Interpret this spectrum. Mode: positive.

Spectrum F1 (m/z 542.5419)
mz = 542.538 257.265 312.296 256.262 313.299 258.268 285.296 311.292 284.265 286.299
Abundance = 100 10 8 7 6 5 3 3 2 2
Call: Tentative composition C34H70NO3+. What was isolated is the M+2 isotope of that ion. Retention 665 s. Collision energy 27.

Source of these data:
Species: Helicoverpa armigera
MS platform: Thermo Fusion Tribrid Orbitrap
Time: early response (0.5-6 h)
Treatment: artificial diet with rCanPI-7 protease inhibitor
Medium: artificial diet
Method: positive mode
Material: whole larvae
Run details: sample source: Early
Dataset: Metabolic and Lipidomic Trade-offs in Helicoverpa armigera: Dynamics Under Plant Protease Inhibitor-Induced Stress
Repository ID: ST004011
